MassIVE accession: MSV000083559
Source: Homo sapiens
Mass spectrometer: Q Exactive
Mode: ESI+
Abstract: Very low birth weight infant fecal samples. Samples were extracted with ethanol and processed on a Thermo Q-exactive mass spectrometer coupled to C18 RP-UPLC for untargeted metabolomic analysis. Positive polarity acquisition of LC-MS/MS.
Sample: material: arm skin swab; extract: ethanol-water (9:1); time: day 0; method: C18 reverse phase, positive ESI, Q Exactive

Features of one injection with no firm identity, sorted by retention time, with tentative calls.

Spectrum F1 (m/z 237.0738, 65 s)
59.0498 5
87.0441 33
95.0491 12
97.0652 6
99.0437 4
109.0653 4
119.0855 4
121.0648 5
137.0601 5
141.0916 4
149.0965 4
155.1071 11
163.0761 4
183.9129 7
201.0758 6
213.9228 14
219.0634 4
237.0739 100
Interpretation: Mass differences fit H2O to 219.0634. Ion C10H14NaO5+, likely [M+Na]+ of C10H14O5; structure open. A better scan would help confirm this. Estimated probability 0.73.

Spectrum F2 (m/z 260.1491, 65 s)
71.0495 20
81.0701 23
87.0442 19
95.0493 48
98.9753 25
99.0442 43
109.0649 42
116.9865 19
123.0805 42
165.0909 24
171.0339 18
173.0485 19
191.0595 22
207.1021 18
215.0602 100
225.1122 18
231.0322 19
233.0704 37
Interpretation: Mass differences fit H2O + NH3 to 225.1122. Ion C12H22NO5+, likely [M+NH4]+ of C12H18O5; structure open. Estimated probability 0.78.

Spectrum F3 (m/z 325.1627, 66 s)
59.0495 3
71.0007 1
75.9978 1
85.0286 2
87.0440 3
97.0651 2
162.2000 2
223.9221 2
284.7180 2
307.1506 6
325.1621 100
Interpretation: Tentative composition C15H26NaO6+. A better scan would help confirm this. Estimated probability 0.83.

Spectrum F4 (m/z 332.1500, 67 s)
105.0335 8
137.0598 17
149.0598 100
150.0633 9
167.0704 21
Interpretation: [M+NH4]+ of C18H18O5; best candidate, uncertain: Diethylene glycol dibenzoate, O=C(OCCOCCOC(=O)c1ccccc1)c1ccccc1. Likely class: Benzene and substituted derivatives. Estimated probability 0.68.
Chance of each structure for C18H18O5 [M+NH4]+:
Diethylene glycol dibenzoate, O=C(OCCOCCOC(=O)c1ccccc1)c1ccccc1, p=0.68
something else, p=0.32

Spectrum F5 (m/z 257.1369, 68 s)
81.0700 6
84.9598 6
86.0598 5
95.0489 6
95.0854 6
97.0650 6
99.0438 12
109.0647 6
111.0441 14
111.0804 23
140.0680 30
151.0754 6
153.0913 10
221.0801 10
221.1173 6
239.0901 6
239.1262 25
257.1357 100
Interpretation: Mass differences fit H2O to 239.1262, 2 H2O to 221.1173, C6H10O4 to 111.0804, C6H10O5 to 95.0854. By mass alone: 95.0854 C7H11+, 86.0598 C4H8NO+, 81.0700 C6H9+.

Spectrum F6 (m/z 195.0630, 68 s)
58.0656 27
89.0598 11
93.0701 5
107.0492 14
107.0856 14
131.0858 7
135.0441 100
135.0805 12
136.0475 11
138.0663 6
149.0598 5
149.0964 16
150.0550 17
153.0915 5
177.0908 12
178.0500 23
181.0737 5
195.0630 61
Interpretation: Tentative composition C8H12NaO4+. A better scan would help confirm this. Estimated probability 0.77.

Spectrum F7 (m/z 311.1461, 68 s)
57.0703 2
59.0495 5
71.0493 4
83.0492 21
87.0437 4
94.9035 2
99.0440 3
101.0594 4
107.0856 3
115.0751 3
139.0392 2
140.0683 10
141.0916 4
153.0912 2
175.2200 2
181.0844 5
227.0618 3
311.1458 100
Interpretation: Tentative composition C14H24NaO6+. A better scan would help confirm this. Estimated probability 0.69.

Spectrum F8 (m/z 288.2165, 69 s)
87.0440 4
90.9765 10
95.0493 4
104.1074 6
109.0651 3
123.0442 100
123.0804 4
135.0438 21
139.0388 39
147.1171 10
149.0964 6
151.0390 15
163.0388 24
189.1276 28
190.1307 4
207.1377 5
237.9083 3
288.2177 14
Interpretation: Tentative composition C15H30NO4+. A better scan would help confirm this. Estimated probability 0.73.

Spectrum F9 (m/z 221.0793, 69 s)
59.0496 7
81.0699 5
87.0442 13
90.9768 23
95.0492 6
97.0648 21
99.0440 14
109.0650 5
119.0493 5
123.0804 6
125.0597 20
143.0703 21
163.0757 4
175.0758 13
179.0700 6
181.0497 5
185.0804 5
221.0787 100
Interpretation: Mass differences fit C2H2O to 179.0700. Tentative composition C10H14NaO4+. A better scan would help confirm this. Estimated probability 0.81.
Chance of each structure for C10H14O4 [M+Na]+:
Guaifenesin, COc1ccccc1OCC(O)CO, p=0.13
something else, p=0.87

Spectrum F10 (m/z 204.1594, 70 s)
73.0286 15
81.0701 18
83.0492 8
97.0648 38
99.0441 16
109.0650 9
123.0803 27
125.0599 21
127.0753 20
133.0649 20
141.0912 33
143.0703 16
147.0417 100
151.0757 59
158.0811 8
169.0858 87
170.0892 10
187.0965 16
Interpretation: Tentative composition C10H22NO3+. Much of the strong signal is not assigned to this ion.

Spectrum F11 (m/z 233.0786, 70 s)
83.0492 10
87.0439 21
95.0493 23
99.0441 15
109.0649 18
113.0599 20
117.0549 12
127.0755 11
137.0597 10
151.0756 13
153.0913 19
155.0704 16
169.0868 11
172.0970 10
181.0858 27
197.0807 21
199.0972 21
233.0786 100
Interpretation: Fragment formulas: 197.0807 C10H13O4+, 181.0858 C10H13O3+, 95.0493 C6H7O+, 87.0439 C4H7O2+. Ion C11H14NaO4+, likely [M+Na]+ of C11H14O4; structure open. Estimated probability 0.74.

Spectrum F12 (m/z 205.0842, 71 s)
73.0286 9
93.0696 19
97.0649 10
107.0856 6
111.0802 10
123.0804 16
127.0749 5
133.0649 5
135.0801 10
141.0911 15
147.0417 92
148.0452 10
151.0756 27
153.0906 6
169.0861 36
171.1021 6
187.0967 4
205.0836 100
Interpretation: Tentative composition C10H14NaO3+. Estimated probability 0.65.
Chance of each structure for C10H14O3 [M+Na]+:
2,2,6-trimethyl-7,7a-dihydro-3aH-1,3-benzodioxol-4-one, CC1=CC(=O)C2OC(C)(C)OC2C1, p=0.05
2,2-dimethyl-4,4a,8,8a-tetrahydro-1,3-benzodioxin-5-one, CC1(C)OCC2C(=O)C=CCC2O1, p=0.04
2,2,3a-trimethyl-4,7a-dihydro-1,3-benzodioxol-5-one, CC1(C)OC2C=CC(=O)CC2(C)O1, p=0.03
something else, p=0.88

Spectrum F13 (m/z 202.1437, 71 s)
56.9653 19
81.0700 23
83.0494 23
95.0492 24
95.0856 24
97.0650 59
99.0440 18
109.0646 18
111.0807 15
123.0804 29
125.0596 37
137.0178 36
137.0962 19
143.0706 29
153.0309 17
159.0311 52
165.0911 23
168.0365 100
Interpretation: Mass differences fit C3H9N to 143.0706, C3H9NO2 to 111.0807. Main product ions: 143.0706 C7H11O3+, 125.0596 C7H9O2+, 97.0650 C6H9O+, 95.0856 C7H11+. Ion C10H20NO3+, likely [M+NH4]+ of C10H16O3; structure open. Estimated probability 0.81.

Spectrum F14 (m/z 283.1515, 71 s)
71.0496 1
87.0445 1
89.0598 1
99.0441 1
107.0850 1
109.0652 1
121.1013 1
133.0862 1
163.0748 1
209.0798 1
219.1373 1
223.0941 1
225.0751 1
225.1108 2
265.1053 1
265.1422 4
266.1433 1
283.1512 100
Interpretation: Mass differences fit H2O to 265.1422. Ion C13H24NaO5+, likely [M+Na]+ of C13H24O5; structure open. Estimated probability 0.79.

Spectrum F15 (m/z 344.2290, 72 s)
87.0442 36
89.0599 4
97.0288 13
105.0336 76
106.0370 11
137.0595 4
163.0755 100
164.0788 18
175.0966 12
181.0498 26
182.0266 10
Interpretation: [M+NH4]+ of C14H30O8, probably heptaethylene glycol, OCCOCCOCCOCCOCCOCCOCCO. Estimated probability 0.72.
Chance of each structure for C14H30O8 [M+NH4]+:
heptaethylene glycol, OCCOCCOCCOCCOCCOCCOCCO, p=0.72
something else, p=0.28

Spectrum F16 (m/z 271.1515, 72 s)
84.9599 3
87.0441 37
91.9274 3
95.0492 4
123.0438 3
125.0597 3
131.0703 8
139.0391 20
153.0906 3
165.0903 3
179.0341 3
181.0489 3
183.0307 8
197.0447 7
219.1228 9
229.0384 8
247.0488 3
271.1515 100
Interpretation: Tentative composition C12H24NaO5+. The call may need more than this one scan. Estimated probability 0.53.

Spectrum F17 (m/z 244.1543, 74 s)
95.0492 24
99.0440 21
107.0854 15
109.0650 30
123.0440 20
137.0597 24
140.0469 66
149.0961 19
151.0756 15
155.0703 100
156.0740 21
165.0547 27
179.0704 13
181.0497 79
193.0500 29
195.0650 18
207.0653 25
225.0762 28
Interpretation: Peaks explained: 155.0703 C8H11O3+, 109.0650 C7H9O+, 95.0492 C6H7O+. Ion C12H22NO4+, likely [M+NH4]+ of C12H18O4; structure open. Estimated probability 0.80.

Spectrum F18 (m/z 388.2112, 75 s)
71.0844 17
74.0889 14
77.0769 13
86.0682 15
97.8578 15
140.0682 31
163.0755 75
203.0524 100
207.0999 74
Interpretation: Tentative composition C22H30NO5+. A better scan would help confirm this.

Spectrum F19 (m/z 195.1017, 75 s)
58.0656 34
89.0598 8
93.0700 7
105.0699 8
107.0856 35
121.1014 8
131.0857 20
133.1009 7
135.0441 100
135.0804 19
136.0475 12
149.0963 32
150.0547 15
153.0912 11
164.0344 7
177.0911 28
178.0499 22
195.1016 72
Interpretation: Mass differences fit H2O to 177.0911, CH2O2 to 149.0963, C2H4O2 to 135.0804, CH2O2 + H2O to 131.0857. Ion C11H15O3+, likely [M+H]+ of C11H14O3; structure open. Estimated probability 0.86.
Chance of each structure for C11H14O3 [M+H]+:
Galiellalactone, CC1C=C2C(=O)OC3CCC(C1)C23O, p=0.18
Dehydrololiolide, (R)-, CC1(C)CC(=O)CC2(C)OC(=O)C=C12, p=0.06
4a,5-dimethyl-4,5,6,7-tetrahydroisochromene-1,3-dione, CC1CCC=C2C(=O)OC(=O)CC21C, p=0.04
8-methyl-2-oxatricyclo[6.3.0.01,5]undecane-3,9-dione, CC12CCC3CC(=O)OC31CCC2=O, p=0.03
something else, p=0.69

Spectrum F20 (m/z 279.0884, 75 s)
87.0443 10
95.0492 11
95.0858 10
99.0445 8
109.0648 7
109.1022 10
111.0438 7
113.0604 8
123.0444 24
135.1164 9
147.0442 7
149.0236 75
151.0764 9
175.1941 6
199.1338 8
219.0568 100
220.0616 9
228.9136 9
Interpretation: Tentative formulas, best first: C14H16ClN2O2+ (81% of fragment height). If right, neutral C14H15ClN2O2, [M+H]+. Assuming C14H16ClN2O2+: assigned ions: 219.0568 C13H12ClO+, 123.0444 C7H7O2+, 95.0492 C6H7O+.

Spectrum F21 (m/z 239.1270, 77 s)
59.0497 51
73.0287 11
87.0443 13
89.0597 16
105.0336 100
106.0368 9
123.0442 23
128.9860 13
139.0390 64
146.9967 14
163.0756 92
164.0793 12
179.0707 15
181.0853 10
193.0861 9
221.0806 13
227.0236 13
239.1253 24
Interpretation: Ion C13H19O4+, likely [M+H]+ of C13H18O4; structure open. Estimated probability 0.80.

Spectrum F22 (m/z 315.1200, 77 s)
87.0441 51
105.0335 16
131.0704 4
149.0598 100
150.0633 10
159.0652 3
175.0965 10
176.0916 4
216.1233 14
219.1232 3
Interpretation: [M+H]+ of C18H18O5; best candidate, uncertain: Diethylene glycol dibenzoate, O=C(OCCOCCOC(=O)c1ccccc1)c1ccccc1. A better scan would help confirm this. Estimated probability 0.64.
Chance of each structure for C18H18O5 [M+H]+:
Diethylene glycol dibenzoate, O=C(OCCOCCOC(=O)c1ccccc1)c1ccccc1, p=0.64
something else, p=0.36

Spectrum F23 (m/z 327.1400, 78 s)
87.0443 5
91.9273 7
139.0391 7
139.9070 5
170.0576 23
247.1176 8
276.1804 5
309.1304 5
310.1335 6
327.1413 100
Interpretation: Mass differences fit H2O to 309.1304. By mass alone: 87.0443 C4H7O2+.

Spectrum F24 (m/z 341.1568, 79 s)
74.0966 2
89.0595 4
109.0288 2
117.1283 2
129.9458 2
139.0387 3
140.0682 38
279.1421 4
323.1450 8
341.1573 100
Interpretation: By mass alone: 117.1283 C7H17O+, 89.0595 C4H9O2+, 74.0966 C4H12N+.

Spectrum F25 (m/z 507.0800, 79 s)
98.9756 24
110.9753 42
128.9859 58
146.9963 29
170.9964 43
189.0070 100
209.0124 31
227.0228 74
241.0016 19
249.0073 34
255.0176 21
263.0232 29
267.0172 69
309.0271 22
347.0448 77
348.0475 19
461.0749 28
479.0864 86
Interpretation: Likely metal adduct ion. Estimated probability 0.75.
